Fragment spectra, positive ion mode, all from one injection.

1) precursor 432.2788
major [above 25% of base peak]:
89.060 [C4H9O2+ from *CCOCCO] 133.086
moderate [5-25%]:
177.112 [C8H17O4+ from *CCOCCOCCOCCO] 414.867 415.253 [C18H39O10+ loss of NH3]
minor [below 5%]:
87.044 404.852
Which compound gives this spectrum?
[M+NH4]+ of C18H38O10, probably Nonaethylene glycol, OCCOCCOCCOCCOCCOCCOCCOCCOCCO. Class: Organooxygen compounds. Eluted at 11 s.
Structure candidates for C18H38O10 [M+NH4]+, most likely first: Nonaethylene glycol, OCCOCCOCCOCCOCCOCCOCCOCCOCCO: 86%; something else: 14%

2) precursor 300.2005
major [above 25% of base peak]:
89.060 [C4H9O2+ from *CCOCCO] 133.086 248.939 283.174 [C12H27O7+ loss of NH3]
moderate [5-25%]:
81.070 [C6H9+] 177.112 204.933 222.943 230.930 232.929 272.943 276.955
minor [below 5%]:
57.070 71.086 [C5H11+] 83.086 84.960 95.085 [C7H11+] 121.101 123.117 158.928 176.938 186.923 195.123 202.953 239.149 244.948 266.950 294.963
Which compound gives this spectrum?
[M+NH4]+ of C12H26O7, probably Hexaethylene glycol, OCCOCCOCCOCCOCCOCCO. Eluted at 12 s.
Structure candidates for C12H26O7 [M+NH4]+, most likely first: Hexaethylene glycol, OCCOCCOCCOCCOCCOCCO: 83%; something else: 17%

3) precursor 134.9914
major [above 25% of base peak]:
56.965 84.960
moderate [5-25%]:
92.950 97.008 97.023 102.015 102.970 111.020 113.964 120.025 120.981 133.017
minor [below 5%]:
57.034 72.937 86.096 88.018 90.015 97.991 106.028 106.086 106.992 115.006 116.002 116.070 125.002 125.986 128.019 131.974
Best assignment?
Likely inorganic or metal-containing ion. A better scan would help confirm this. Eluted at 12 s.

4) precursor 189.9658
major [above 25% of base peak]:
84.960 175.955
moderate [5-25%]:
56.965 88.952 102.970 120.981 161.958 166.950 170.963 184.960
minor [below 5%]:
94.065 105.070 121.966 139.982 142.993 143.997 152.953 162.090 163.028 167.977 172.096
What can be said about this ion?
Likely inorganic or metal-containing ion. Eluted at 12 s.

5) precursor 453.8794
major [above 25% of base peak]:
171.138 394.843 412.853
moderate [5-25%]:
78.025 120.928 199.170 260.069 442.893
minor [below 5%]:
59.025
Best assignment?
Likely inorganic or metal-containing ion. Eluted at 12 s.

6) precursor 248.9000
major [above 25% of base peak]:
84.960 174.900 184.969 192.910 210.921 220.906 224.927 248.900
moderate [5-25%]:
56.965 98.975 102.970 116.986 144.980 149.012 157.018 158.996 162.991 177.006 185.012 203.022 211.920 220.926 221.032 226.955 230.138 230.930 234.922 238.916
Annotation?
Likely inorganic or metal-containing ion. Eluted at 13 s.

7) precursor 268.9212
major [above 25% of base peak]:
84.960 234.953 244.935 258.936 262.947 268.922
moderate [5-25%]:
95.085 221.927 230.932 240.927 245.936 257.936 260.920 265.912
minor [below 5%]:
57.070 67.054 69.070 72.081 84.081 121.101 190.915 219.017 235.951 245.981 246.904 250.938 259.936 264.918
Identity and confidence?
Likely inorganic or metal-containing ion. Eluted at 13 s.

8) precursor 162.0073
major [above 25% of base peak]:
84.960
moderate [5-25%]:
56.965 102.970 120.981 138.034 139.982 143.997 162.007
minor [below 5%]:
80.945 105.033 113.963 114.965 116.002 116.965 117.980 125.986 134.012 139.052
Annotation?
Likely metal adduct ion. Eluted at 13 s.

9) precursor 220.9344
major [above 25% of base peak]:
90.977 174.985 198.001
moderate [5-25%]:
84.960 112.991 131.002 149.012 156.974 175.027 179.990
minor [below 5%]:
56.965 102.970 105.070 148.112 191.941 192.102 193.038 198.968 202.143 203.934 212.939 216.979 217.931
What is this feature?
Likely inorganic or metal-containing ion. Eluted at 13 s.

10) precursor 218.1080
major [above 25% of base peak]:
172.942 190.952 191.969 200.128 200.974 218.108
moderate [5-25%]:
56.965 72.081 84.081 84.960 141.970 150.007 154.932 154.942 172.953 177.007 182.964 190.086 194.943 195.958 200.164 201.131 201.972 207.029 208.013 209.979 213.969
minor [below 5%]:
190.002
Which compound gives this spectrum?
Unassigned. Eluted at 14 s.

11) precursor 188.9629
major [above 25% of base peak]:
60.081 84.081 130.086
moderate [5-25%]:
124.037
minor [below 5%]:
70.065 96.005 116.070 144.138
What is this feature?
No confident match or formula. Eluted at 14 s.

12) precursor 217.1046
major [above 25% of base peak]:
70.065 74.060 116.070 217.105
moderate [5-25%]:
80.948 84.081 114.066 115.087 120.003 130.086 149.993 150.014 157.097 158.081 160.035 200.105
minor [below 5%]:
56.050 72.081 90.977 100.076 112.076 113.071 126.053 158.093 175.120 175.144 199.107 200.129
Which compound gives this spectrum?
Likely inorganic or metal-containing ion. A better scan would help confirm this. Eluted at 15 s.

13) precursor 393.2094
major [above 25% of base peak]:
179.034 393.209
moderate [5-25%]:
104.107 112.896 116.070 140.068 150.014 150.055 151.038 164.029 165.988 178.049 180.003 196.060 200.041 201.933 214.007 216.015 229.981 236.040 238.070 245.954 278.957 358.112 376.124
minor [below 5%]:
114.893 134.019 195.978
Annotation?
Ion formula probably C16H34NaO9+. This ion alone may not settle the call. Eluted at 15 s.

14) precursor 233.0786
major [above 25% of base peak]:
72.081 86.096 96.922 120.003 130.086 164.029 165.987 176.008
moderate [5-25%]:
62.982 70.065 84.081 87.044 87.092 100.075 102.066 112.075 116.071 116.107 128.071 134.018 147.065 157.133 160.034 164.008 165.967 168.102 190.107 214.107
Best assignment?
Small ions: 130.086 C6H12NO2+, 128.071 C6H10NO2+, 116.107 C6H14NO+, 116.071 C5H10NO2+, 112.075 C6H10NO+, 102.066 C3H8N3O+, 87.092 C4H11N2+, 87.044 C4H7O2+, 86.096 C5H12N+, 84.081 C5H10N+, 72.081 C4H10N+, 70.065 C4H8N+. Eluted at 15 s.

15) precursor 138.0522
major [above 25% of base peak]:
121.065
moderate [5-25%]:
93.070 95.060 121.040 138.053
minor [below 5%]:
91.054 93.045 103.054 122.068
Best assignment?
Ion formula probably C5H9NNaO2+. Possibly formed in the source. Some main peaks are unassigned, so the spectrum may be mixed. Eluted at 16 s.

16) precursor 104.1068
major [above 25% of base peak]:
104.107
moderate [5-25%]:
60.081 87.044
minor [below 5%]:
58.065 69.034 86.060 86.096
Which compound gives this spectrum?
Ion formula C5H14NO+; adduct and structure open. Eluted at 16 s.

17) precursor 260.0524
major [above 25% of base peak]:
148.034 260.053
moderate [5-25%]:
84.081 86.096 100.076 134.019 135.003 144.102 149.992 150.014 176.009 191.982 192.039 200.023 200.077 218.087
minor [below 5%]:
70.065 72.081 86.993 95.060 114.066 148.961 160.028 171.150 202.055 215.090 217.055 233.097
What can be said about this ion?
Ion formula C11H11NNaO5+; adduct and structure open. This ion alone may not settle the call. Eluted at 16 s.

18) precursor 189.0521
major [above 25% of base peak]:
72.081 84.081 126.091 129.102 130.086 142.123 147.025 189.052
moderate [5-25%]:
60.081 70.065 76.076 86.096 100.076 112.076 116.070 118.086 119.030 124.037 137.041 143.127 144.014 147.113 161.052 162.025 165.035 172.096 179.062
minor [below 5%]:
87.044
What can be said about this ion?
Small ions: 112.076 C6H10NO+, 100.076 C5H10NO+, 84.081 C5H10N+, 72.081 C4H10N+, 70.065 C4H8N+, 60.081 C3H10N+. Eluted at 16 s.

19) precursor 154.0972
major [above 25% of base peak]:
95.060 [C5H7N2+ from *CCc1c[nH]cn1] 112.087 [C5H10N3+ loss of C2H2O] 154.097 [C7H12N3O+ precursor]
moderate [5-25%]:
136.087 [C7H10N3+ loss of H2O]
minor [below 5%]:
96.063 136.048
Identity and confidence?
[M+H]+ of C7H11N3O, probably N-Acetylhistamine, CC(=O)NCCc1c[nH]cn1. Eluted at 17 s.
Structure candidates for C7H11N3O [M+H]+, most likely first: N-Acetylhistamine, CC(=O)NCCc1c[nH]cn1: 88%; something else: 12%

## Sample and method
Organism or sample type: Homo sapiens
Mass spectrometer: Q Exactive
Study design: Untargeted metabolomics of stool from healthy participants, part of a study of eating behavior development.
Run details: material: stool; extract: ethanol-water (9:1); method: C18 RP-UHPLC, Q Exactive, positive mode; clinical group: healthy
Dataset: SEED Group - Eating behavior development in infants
